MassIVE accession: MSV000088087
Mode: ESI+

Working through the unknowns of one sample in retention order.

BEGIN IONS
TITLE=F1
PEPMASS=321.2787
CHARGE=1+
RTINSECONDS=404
55.0547 27 C4H7+
67.0546 58 C5H7+
69.0702 51 C5H9+
79.0544 31 C6H7+
81.0700 88 C6H9+
83.0857 33 C6H11+
87.0442 32 C4H7O2+
93.0699 37 C7H9+
95.0856 81 C7H11+
97.1012 32 C7H13+
107.0857 40 C8H11+
109.1013 45 C8H13+
113.0599 41 C6H9O2+
119.0858 23 C9H11+
121.1014 48 C9H13+
133.1013 27 C10H13+
184.8893 100
321.2790 32 precursor
END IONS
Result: Ion formula C21H37O2+; adduct and structure open. (p = 1.00)

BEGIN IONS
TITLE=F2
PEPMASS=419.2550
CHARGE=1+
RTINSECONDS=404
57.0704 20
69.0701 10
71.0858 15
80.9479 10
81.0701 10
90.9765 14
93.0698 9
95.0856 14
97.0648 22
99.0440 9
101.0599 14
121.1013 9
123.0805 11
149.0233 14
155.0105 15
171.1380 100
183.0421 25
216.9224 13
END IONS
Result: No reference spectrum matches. Formula candidates: C21H40O6P+, score 0.26. Low-mass fragments fit 171.1380 C10H19O2+, 123.0805 C8H11O+, 121.1013 C9H13+, 101.0599 C5H9O2+, 99.0440 C5H7O2+, 97.0648 C6H9O+, 95.0856 C7H11+, 93.0698 C7H9+, 81.0701 C6H9+, 71.0858 C5H11+, 69.0701 C5H9+, 57.0704 C4H9+.

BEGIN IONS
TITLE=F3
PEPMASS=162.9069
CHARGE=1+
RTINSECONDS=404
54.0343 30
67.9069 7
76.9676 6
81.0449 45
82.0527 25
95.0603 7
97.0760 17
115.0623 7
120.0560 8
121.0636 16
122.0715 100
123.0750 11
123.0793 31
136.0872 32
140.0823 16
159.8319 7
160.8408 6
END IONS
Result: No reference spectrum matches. No confident formula.

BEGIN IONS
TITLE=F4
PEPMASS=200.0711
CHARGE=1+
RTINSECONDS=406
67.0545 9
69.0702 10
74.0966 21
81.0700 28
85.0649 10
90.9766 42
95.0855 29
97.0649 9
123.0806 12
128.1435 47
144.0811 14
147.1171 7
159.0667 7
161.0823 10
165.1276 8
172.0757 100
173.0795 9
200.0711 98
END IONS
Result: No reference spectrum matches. No confident formula. Mass differences fit CO to 172.0757. Low-mass fragments fit 159.0667 C8H7N4+, 144.0811 C10H10N+, 123.0806 C8H11O+, 67.0545 C5H7+.

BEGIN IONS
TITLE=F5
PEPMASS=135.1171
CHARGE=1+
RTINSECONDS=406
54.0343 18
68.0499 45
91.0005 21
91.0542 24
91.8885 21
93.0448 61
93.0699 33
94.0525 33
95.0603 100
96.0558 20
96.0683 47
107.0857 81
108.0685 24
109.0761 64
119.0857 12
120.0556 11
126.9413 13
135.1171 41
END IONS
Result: Ion formula C10H15+; adduct and structure open. This scan alone may not settle the call. Some main peaks are unassigned, so the spectrum may be mixed.

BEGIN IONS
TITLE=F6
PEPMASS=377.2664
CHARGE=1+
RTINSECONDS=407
67.0546 3 C5H7+
81.0703 5 C6H9+
87.0441 3 C4H7O2+
90.9766 4
95.0492 3 C6H7O+
95.0855 4 C7H11+
97.0649 4 C6H9O+
106.9506 3
109.1014 3 C8H13+
113.0598 9 C6H9O2+
123.0806 2 C8H11O+
123.1169 3 C9H15+
125.0212 19 C4H6NaO3+
133.1016 2 C10H13+
184.8893 5
295.2635 2 C19H35O2+ (C2H3NaO2 lost)
317.2461 2 C19H34NaO2+ (C2H4O2 lost)
377.2663 100 precursor
END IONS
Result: Ion C21H38NaO4+, likely [M+Na]+ of C21H38O4; structure open. (p = 0.90).
Ranked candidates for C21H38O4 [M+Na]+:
43% Persenone B, CCCCCCCCCCCCCC=CC(=O)CC(O)COC(C)=O
57% none of these

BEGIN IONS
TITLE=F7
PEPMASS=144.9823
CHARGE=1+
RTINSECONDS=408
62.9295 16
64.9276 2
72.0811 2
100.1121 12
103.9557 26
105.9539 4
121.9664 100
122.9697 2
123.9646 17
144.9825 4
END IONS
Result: Reads as inorganic or metal-containing ion. (p = 0.80)

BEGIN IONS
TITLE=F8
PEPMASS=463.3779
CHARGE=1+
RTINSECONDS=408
55.0548 5 C4H7+
57.0704 6 C4H9+
69.0702 18 C5H9+
81.0700 8 C6H9+
83.0856 11 C6H11+
90.9767 8
95.0856 5 C7H11+
97.1013 9 C7H13+
109.1015 6 C8H13+
111.1169 5 C8H15+
163.1118 9 C11H15O+
165.0911 100 C10H13O2+
166.0944 14
177.0910 5 C11H13O2+
191.1068 8 C12H15O2+
205.1226 15 C13H17O2+
427.3569 18 C29H47O2+ (2 H2O lost)
428.3633 10
END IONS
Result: [M+H]+ of C29H50O4; a weak lead is Cc1c(C)c2c(c(C)c1O)CCC(C)(CCCC(C)CCCC(C)(O)CCCC(C)(C)O)O2 or something close to it. Class: Prenol lipids. (p = 0.53).
Ranked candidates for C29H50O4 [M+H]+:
39% Cc1c(C)c2c(c(C)c1O)CCC(C)(CCCC(C)CCCC(C)(O)CCCC(C)(C)O)O2
6% Cc1c(C)c2c(c(C)c1O)CCC(C)(CCCC(C)CC(O)CC(C)CCCC(C)(C)O)O2
55% none of these

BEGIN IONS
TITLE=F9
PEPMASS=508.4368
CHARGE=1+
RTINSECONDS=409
55.0547 6 C4H7+
57.0704 8 C4H9+
69.0702 16 C5H9+
71.0858 7 C5H11+
81.0700 8 C6H9+
83.0855 7 C6H11+
90.9767 9
91.8874 8
149.0961 10 C10H13O+
154.9114 5
163.1121 7 C11H15O+
165.0911 100 C10H13O2+
166.0944 7
205.1229 12 C13H17O2+
207.2526 6
427.3566 38 C29H47O2+ (C2H11NO2 lost)
428.3612 11
484.9825 6
END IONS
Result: Ion C31H58NO4+, likely [M+NH4]+ of C31H54O4; structure open. Class: Prenol lipids. This scan alone may not settle the call. (p = 0.79)

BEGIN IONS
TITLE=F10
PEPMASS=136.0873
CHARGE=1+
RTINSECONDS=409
54.0343 11 C3H4N+ (C4H6N2 lost)
55.0296 9 C2H3N2+ (C5H7N lost)
56.0499 10 C3H6N+ (C4H4N2 lost)
68.0498 27 C4H6N+ (C3H4N2 lost)
70.0290 10
83.0604 10 C4H7N2+ (C3H3N lost)
91.0542 29
93.0448 16 C5H5N2+ (C2H5N lost)
93.0700 10
94.0654 10 C6H8N+ (CH2N2 lost)
95.0604 51 C5H7N2+ (C2H3N lost)
96.0556 42 C4H6N3+ (C3H4 lost)
96.0682 21
97.0397 14
107.0856 11
109.0761 40 C6H9N2+ (HCN lost)
111.0554 100
136.0873 87 precursor
END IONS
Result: Tentative composition C7H10N3+. (p = 0.82)

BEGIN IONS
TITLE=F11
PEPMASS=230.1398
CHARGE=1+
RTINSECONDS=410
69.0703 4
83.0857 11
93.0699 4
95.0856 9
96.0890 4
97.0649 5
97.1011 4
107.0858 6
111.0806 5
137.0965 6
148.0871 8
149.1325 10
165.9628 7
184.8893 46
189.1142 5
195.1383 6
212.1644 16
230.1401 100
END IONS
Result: Tentative composition C12H16N5+. This spectrum alone may not be enough to confirm it.

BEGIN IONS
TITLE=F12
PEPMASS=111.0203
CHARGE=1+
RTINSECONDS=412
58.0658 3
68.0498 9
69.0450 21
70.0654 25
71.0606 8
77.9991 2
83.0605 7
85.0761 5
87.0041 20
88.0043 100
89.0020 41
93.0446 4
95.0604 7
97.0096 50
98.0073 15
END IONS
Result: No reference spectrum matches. No confident formula.

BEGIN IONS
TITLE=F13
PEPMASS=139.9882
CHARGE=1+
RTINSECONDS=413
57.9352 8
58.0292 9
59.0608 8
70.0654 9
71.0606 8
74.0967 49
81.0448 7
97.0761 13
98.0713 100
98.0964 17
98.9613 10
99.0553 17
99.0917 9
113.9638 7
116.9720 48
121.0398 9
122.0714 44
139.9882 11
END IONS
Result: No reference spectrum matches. No confident formula.

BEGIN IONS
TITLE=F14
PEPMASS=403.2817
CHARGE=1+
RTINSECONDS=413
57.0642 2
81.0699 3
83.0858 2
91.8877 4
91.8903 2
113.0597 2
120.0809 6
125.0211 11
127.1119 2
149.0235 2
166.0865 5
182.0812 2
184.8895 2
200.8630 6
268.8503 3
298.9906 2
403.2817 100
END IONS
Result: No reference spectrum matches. No confident formula. Low-mass fragments fit 166.0865 C9H12NO2+, 127.1119 C8H15O+, 120.0809 C8H10N+, 113.0597 C6H9O2+, 83.0858 C6H11+, 81.0699 C6H9+. Often a marker: 120.0809 (phenylalanine immonium); isomers are possible.

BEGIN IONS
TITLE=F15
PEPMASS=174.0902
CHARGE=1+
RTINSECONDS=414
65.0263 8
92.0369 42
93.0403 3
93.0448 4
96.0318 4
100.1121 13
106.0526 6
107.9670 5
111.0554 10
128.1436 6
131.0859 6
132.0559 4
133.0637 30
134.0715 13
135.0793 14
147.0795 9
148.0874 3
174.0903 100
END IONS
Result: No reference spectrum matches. No confident formula. Mass differences fit HCN to 147.0795. Low-mass fragments fit 134.0715 C7H8N3+, 132.0559 C7H6N3+, 131.0859 C10H11+, 100.1121 C6H14N+.

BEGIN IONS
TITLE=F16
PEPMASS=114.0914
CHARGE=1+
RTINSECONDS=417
54.0343 5 C3H4N+ (C3H8O lost)
55.0548 7 C4H7+ (C2H5NO lost)
56.0500 15 C3H6N+ (C3H6O lost)
59.0370 9
59.0608 5
69.0701 8 C5H9+ (CH3NO lost)
70.0654 25 C4H8N+ (C2H4O lost)
71.0606 5
72.0810 31 C4H10N+ (C2H2O lost)
73.0763 50
74.0967 5
79.0544 6 C6H7+ (H2O + NH3 lost)
83.0605 39
95.0604 6
96.0807 19 C6H10N+ (H2O lost)
97.0649 8 C6H9O+ (NH3 lost)
97.0760 15
114.0915 100 precursor
END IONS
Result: Ion C6H12NO+, likely [M+H]+ of C6H11NO; structure open. (p = 0.77)

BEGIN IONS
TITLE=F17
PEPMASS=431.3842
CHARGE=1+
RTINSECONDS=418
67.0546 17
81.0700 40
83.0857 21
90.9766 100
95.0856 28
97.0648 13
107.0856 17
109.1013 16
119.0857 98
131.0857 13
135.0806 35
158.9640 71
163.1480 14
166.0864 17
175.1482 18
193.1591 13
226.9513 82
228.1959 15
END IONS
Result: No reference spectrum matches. No confident formula. Low-mass fragments fit 163.1480 C12H19+, 135.0806 C9H11O+, 131.0857 C10H11+, 119.0857 C9H11+, 109.1013 C8H13+, 107.0856 C8H11+, 97.0648 C6H9O+, 95.0856 C7H11+, 83.0857 C6H11+, 81.0700 C6H9+, 67.0546 C5H7+.

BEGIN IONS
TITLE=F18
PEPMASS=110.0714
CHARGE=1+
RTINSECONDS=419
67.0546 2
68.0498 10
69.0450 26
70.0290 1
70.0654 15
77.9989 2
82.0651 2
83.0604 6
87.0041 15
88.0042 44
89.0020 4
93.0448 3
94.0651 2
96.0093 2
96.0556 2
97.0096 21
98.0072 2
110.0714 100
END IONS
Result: Ion formula C5H8N3+; adduct and structure open. This scan alone may not settle the call.

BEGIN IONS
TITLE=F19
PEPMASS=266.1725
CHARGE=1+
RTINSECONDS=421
55.0547 3 C4H7+
69.0702 7 C5H9+
72.9994 3
81.0700 8 C6H9+
83.0857 6 C6H11+
90.9766 20
95.0855 11 C7H11+
98.9842 11
109.1010 5 C8H13+
121.1014 6 C9H13+
123.1171 3 C9H15+
135.1170 5 C10H15+
149.1325 4 C11H17+
158.9642 3
183.0922 9
247.2423 4
250.1804 7
266.1728 100 precursor
END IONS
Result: Ion formula C13H25NNaO3+; adduct and structure open. Another ion of the same compound would help confirm this. (p = 0.92)

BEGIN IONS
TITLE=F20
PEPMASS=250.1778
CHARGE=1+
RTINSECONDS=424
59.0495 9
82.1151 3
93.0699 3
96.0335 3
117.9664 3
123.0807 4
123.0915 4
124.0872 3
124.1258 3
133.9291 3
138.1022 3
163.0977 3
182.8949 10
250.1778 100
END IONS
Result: Ion formula C13H25NNaO2+; adduct and structure open. Another ion of the same compound would help confirm this.

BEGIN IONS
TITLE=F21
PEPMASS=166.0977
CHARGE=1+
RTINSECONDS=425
56.0500 5 C3H6N+
59.0608 10 C2H7N2+
81.0449 4 C4H5N2+ (C4H7NO lost)
83.0605 14 C4H7N2+ (C4H5NO lost)
85.0760 4 C4H9N2+ (C4H3NO lost)
97.0761 5 C5H9N2+ (C3H3NO lost)
107.0604 12 C6H7N2+ (C2H5NO lost)
109.0762 13 C6H9N2+ (C2H3NO lost)
111.0919 7 C6H11N2+ (C2HNO lost)
120.0810 7
122.0714 10 C6H8N3+ (C2H4O lost)
123.0791 5
123.0920 4
124.0872 100 C6H10N3+ (C2H2O lost)
125.0824 90
148.0871 16 C8H10N3+ (H2O lost)
150.1027 13
166.0977 33 precursor
END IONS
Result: Ion C8H12N3O+, likely [M+H]+ of C8H11N3O; structure open. (p = 0.87).
Ranked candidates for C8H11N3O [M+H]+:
9% N-(2,5-dimethylpyrimidin-4-yl)acetamide, CC(=O)Nc1nc(C)ncc1C (in silico)
4% CC(=O)Nc1cnc(C)nc1C (in silico)
4% CC(=O)Nc1nc(C)cnc1C (in silico)
83% none of these

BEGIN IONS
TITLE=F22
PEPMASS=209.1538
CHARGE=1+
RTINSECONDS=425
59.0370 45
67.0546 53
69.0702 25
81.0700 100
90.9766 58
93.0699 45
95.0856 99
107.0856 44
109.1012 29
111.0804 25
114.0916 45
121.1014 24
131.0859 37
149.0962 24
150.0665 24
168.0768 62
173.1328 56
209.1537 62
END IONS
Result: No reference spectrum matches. No confident formula. Mass differences fit 2 H2O to 173.1328. Low-mass fragments fit 149.0962 C10H13O+, 121.1014 C9H13+, 111.0804 C7H11O+, 109.1012 C8H13+, 107.0856 C8H11+, 95.0856 C7H11+, 93.0699 C7H9+, 81.0700 C6H9+, 69.0702 C5H9+, 67.0546 C5H7+.

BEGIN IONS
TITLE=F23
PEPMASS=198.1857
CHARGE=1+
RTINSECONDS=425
74.0968 23 C4H12N+
81.0701 26 C6H9+
83.0857 31 C6H11+
90.9767 57
93.0700 21 C7H9+
95.0856 32 C7H11+
100.0758 26 C5H10NO+ (C7H14 lost)
107.0855 25 C8H11+ (C4H13NO lost)
118.0402 18
121.1016 27 C9H13+ (C3H11NO lost)
123.0806 18
128.1072 19 C7H14NO+ (C5H10 lost)
135.1170 30 C10H15+ (C2H9NO lost)
159.0667 26
163.1480 20 C12H19+ (H2O + NH3 lost)
171.0917 34
172.0759 100
198.1858 29 precursor
END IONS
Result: Ion C12H24NO+, likely [M+H]+ of C12H23NO; structure open. (p = 0.85)

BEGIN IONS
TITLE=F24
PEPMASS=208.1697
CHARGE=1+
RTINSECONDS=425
59.0370 38
67.0546 42 C5H7+
72.0447 25 C3H6NO+
81.0700 100 C6H9+
93.0699 34 C7H9+
95.0855 86 C7H11+
97.0648 26 C6H9O+
107.0857 52 C8H11+
114.0914 37 C6H12NO+ (C7H10 lost)
121.1015 21 C9H13+ (C4H9NO lost)
131.0857 53 C10H11+ (C3H11NO lost)
149.0962 26 C10H13O+ (C3H9N lost)
149.1326 26 C11H17+ (C2H5NO lost)
150.0663 25
163.0979 26
168.0769 42
173.1327 92 C13H17+ (H2O + NH3 lost)
191.1434 37 C13H19O+ (NH3 lost)
END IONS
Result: A weak lead: FA 13:3 amide, C13H21NO, [M+H]+. (p = 0.53)

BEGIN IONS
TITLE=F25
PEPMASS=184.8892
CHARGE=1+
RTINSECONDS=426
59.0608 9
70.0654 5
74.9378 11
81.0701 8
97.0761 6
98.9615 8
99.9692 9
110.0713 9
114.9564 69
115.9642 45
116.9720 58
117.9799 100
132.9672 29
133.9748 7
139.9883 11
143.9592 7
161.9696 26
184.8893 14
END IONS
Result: Reads as inorganic or metal-containing ion. (p = 0.80)
